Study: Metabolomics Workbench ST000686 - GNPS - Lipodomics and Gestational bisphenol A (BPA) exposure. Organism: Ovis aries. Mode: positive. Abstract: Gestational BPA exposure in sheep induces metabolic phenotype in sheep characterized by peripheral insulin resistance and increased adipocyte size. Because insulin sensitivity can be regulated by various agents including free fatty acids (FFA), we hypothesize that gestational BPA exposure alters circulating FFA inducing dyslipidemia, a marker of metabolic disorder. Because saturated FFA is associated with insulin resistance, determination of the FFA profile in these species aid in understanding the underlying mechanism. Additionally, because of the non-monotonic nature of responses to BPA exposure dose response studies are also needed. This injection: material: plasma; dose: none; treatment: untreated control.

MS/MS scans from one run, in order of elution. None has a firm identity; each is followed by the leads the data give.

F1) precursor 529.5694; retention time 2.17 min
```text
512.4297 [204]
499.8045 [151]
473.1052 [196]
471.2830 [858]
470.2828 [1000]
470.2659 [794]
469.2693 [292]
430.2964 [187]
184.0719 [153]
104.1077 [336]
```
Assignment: Small ions: 104.1077 C5H14NO+. Possible markers: 104.1077 (choline).

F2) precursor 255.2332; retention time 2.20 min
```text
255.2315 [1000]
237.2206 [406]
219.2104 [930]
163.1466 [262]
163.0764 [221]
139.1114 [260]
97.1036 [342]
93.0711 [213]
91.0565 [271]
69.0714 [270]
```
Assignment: Composition C16H31O2+; not identified further.

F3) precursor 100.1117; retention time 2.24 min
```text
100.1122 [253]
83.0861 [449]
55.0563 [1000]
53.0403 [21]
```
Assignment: Ion formula probably C6H14N+. This scan alone may not settle the call. Some main peaks are unassigned, so the spectrum may be mixed.

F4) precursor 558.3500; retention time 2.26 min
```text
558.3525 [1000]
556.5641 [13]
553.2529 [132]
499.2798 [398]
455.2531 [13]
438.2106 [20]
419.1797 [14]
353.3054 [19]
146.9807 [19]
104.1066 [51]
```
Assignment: Probably LPC 19:1, C27H54NO7P, as [M+Na]+.
Peak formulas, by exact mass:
- 558.3525 = precursor
- 499.2798 = C24H45NaO7P+ (C3H9N lost)
- 353.3054 = C22H41O3+
- 146.9807 = C2H5NaO4P+
- 104.1066 = C5H14NO+

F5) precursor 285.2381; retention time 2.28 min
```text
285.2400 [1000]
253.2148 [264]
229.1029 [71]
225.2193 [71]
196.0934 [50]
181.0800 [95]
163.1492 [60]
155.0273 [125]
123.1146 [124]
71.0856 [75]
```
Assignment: Small ions: 71.0856 C5H11+.

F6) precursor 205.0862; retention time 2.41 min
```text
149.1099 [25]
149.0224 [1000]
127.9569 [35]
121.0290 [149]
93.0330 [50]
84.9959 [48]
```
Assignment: [M+H-H2O]+ of C12H14O4; probably Monobutyl phthalate, CCCCOC(=O)c1ccccc1C(=O)O or a near isomer. Likely class: Benzene and substituted derivatives.
Structure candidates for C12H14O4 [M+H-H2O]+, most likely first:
- Monobutyl phthalate, CCCCOC(=O)c1ccccc1C(=O)O, p=38%
- none of these, p=62%
Peak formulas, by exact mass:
- 149.0224 = C8H5O3+ (C4H8 lost)
- 121.0290 = C7H5O2+ (C5H8O lost)
- 93.0330 = C6H5O+ (C6H8O2 lost)

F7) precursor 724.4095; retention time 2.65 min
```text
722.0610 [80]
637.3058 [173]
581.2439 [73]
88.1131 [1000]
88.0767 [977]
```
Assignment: Ranked ion formulas (unconfirmed): C34H62NO15+ (90% of fragment height). Small ions: 88.1131 C5H14N+, 88.0767 C4H10NO+.

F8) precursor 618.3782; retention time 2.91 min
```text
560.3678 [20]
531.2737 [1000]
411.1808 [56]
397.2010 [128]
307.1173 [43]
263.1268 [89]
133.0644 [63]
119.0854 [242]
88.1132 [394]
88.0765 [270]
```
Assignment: Small ions: 119.0854 C9H11+, 88.0765 C4H10NO+.

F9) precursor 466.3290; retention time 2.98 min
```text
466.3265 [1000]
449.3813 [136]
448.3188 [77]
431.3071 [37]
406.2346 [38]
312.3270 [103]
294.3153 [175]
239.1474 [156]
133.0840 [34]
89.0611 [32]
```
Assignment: Probably LPE O-18:1, C23H48NO6P, as [M+H]+.

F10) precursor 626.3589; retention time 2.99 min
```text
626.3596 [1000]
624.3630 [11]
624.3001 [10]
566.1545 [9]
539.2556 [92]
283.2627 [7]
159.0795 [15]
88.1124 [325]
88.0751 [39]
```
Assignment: Small ions: 88.1124 C5H14N+, 88.0751 C4H10NO+.

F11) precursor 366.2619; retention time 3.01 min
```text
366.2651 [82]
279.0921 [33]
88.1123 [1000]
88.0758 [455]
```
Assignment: Ion formula probably C21H36NO4+. This scan alone may not settle the call.
Peak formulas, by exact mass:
- 366.2651 = precursor
- 88.1123 = C5H14N+
- 88.0758 = C4H10NO+

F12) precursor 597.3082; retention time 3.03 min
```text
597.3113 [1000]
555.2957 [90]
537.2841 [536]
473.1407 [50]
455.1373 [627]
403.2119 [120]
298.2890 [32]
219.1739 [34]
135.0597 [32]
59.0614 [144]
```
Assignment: Mass differences fit C2H2O to 555.2957, C2H4O2 to 537.2841. Small ions: 59.0614 C2H7N2+.

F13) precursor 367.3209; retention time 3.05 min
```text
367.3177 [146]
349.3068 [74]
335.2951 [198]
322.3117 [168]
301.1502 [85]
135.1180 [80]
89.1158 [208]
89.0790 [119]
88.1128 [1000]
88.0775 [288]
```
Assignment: Mass differences fit CH4O to 335.2951. Small ions: 88.1128 C5H14N+.

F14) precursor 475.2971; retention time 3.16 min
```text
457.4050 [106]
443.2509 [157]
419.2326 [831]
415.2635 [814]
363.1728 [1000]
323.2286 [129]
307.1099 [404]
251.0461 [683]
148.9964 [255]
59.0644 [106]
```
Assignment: Ion formula probably C28H44O4P+. This spectrum alone may not be enough to confirm it.
Structure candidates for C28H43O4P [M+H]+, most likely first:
- bis(2,4-ditert-butylphenyl) hydrogen phosphate, CC(C)(C)c1ccc(OP(=O)(O)Oc2ccc(C(C)(C)C)cc2C(C)(C)C)c(C(C)(C)C)c1, p=22%
- bis(3,5-ditert-butyl-4-hydroxyphenyl)phosphinic acid, CC(C)(C)c1cc(P(=O)(O)c2cc(C(C)(C)C)c(O)c(C(C)(C)C)c2)cc(C(C)(C)C)c1O, p=4%
- CC(C)(C)c1cc(-c2cc(C(C)(C)C)cc(C(C)(C)C)c2OP(O)O)c(O)c(C(C)(C)C)c1, p=3%
- bis(3,5-ditert-butylphenyl) hydrogen phosphate, CC(C)(C)c1cc(OP(=O)(O)Oc2cc(C(C)(C)C)cc(C(C)(C)C)c2)cc(C(C)(C)C)c1, p=3%
- none of these, p=68%
Peak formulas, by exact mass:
- 419.2326 = C24H36O4P+ (C4H8 lost)
- 363.1728 = C20H28O4P+ (C8H16 lost)
- 307.1099 = C16H20O4P+ (C12H24 lost)
- 251.0461 = C12H12O4P+

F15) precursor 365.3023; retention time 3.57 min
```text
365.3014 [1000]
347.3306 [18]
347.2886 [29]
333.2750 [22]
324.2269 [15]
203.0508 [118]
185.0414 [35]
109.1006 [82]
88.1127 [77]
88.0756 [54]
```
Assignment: Mass differences fit CH4O to 333.2750. Small ions: 109.1006 C8H13+, 88.1127 C5H14N+, 88.0756 C4H10NO+.

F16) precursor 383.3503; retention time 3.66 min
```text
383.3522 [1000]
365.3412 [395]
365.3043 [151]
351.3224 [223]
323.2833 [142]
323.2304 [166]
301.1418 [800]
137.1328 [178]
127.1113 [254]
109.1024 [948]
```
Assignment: Mass differences fit H2O to 365.3412, CH4O to 351.3224. Small ions: 137.1328 C10H17+.

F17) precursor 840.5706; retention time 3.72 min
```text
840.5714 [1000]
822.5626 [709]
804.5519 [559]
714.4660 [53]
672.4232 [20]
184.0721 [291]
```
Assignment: Mass differences fit H2O to 822.5626, 2 H2O to 804.5519.

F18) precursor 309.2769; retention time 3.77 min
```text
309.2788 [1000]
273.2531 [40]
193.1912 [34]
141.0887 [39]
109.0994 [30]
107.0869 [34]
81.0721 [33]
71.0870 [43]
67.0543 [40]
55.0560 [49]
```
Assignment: Small ions: 67.0543 C5H7+.

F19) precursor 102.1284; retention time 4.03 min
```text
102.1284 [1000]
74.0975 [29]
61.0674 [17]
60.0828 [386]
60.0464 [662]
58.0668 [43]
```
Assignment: Ion formula probably C6H16N+.

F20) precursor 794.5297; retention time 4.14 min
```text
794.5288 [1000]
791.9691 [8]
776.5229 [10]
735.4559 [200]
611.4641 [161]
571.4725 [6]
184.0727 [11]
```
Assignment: Probably PC 34:3;O, C42H78NO9P, as [M+Na]+.
Peak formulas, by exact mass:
- 794.5288 = precursor
- 776.5229 = C42H76NNaO8P+ (H2O lost)
- 735.4559 = C39H69NaO9P+ (C3H9N lost)

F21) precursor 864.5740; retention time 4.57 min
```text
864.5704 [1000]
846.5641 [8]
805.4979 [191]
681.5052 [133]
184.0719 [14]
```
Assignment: Ion formula probably C46H84NNaO10P+. Likely class: Glycerophospholipids.
Peak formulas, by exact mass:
- 864.5704 = precursor
- 846.5641 = C46H82NNaO9P+ (H2O lost)
- 805.4979 = C43H75NaO10P+ (C3H9N lost)

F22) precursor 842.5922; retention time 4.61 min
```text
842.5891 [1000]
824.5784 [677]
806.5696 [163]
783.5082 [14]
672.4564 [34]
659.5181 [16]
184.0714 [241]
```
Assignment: Mass differences fit H2O to 824.5784, 2 H2O to 806.5696.

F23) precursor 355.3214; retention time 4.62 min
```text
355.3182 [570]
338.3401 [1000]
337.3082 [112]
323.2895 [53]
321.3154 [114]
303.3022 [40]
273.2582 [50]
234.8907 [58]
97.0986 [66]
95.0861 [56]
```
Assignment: Ion formula probably C22H43O3+.

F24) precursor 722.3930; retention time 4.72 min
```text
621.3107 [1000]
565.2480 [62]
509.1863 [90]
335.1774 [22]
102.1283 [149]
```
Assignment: Ranked ion formulas (unconfirmed): C34H60NO15+ (92% of fragment height). Small ions: 102.1283 C6H16N+.

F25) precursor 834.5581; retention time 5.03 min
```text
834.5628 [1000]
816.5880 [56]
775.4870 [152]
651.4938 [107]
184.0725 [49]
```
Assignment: Likely formula C45H82NO9P ([M+Na]+, ion C45H82NNaO9P+).
Peak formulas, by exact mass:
- 834.5628 = precursor
- 775.4870 = C42H73NaO9P+ (C3H9N lost)

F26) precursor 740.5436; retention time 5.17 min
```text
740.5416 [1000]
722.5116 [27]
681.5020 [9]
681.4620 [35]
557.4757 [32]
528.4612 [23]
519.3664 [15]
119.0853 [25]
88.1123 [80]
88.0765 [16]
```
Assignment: Small ions: 119.0853 C9H11+, 88.1123 C5H14N+, 88.0765 C4H10NO+.

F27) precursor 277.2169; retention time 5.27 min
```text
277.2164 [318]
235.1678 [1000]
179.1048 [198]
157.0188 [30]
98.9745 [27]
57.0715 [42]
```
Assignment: Ranked ion formulas (unconfirmed): C18H29O2+ (48% of fragment height).

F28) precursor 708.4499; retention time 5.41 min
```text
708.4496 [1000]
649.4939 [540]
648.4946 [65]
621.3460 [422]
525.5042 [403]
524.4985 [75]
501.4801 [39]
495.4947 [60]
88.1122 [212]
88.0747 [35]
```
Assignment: Small ions: 88.1122 C5H14N+, 88.0747 C4H10NO+.

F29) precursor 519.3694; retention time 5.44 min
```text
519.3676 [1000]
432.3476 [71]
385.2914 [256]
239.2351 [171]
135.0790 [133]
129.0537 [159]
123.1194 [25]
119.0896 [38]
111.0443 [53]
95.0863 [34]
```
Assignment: Small ions: 111.0443 C6H7O2+, 95.0863 C7H11+.

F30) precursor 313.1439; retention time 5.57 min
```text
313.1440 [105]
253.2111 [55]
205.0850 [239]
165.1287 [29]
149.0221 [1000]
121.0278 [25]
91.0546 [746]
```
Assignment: [M+H]+ of C19H20O4; probably Benzyl butyl phthalate, CCCCOC(=O)c1ccccc1C(=O)OCc1ccccc1 or a near isomer. Likely class: Benzene and substituted derivatives.
Structure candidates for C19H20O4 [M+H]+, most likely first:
- Benzyl butyl phthalate, CCCCOC(=O)c1ccccc1C(=O)OCc1ccccc1, p=45%
- none of these, p=55%
Peak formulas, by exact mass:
- 313.1440 = precursor
- 205.0850 = C12H13O3+ (C7H8O lost)
- 149.0221 = C8H5O3+ (C11H16O lost)
- 91.0546 = C7H7+

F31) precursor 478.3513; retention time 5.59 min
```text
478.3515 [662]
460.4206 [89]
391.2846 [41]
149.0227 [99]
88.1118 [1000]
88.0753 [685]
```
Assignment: Ranked ion formulas (unconfirmed): C28H48NO5+ (89% of fragment height). The first would be C28H47NO5 as [M+H]+. Assuming C28H48NO5+: peaks explained: 391.2846 C24H39O4+, 149.0227 C8H5O3+, 88.1118 C5H14N+, 88.0753 C4H10NO+.

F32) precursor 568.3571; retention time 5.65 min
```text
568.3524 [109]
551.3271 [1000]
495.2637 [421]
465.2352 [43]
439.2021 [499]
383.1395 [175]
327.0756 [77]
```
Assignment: Likely formula C34H47O4P ([M+NH4]+, ion C34H51NO4P+).
Structure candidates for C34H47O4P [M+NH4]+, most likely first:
- bis(2,4-ditert-butylphenyl) phenyl phosphate, CC(C)(C)c1ccc(OP(=O)(Oc2ccccc2)Oc2ccc(C(C)(C)C)cc2C(C)(C)C)c(C(C)(C)C)c1, p=22%
- CC(C)(C)c1ccc(OP(=O)(Oc2ccc(C(C)(C)C)cc2)Oc2ccc(C(C)(C)C)cc2C(C)(C)C)cc1 (in silico), p=12%
- none of these, p=66%
Peak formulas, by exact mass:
- 568.3524 = precursor
- 551.3271 = C34H48O4P+ (NH3 lost)
- 495.2637 = C30H40O4P+ (C4H11N lost)
- 439.2021 = C26H32O4P+ (C8H19N lost)
- 383.1395 = C22H24O4P+ (C12H27N lost)
- 327.0756 = C18H16O4P+

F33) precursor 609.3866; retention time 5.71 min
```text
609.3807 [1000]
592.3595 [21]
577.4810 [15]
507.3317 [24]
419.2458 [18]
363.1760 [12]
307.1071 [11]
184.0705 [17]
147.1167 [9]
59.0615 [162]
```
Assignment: Mass differences fit NH3 to 592.3595. Small ions: 147.1167 C11H15+.

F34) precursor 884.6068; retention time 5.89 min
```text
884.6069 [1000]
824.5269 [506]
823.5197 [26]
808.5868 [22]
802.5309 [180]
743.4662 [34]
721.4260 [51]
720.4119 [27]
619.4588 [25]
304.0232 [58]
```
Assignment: A weak lead: Hex2Cer 34:1;O2, C46H87NO13, [M+Na]+. Another ion of the same compound would help confirm this.
